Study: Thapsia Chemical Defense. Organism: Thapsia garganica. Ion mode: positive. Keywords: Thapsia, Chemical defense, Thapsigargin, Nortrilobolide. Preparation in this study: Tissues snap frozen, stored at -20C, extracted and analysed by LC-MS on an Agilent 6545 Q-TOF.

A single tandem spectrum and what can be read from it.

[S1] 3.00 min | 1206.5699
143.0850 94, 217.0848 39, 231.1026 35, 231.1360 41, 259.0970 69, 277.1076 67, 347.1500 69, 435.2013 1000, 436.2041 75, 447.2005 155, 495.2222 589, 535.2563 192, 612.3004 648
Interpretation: [2M+NH4]+ of C30H42O12; best candidate, uncertain: CC=C(C)C(=O)OC1C(C)=C2C(C1OC(=O)CCC)C(C)(OC(C)=O)CC(OC(=O)CCC)C1(O)C2OC(=O)C1(C)O. This ion alone may not settle the call. Confidence 0.68.
Assigned peaks: m/z 143.0850 C11H11+ | m/z 231.1360 C15H19O2+ | m/z 435.2013 C23H31O8+ | m/z 447.2005 C24H31O8+ | m/z 495.2222 C25H35O10+
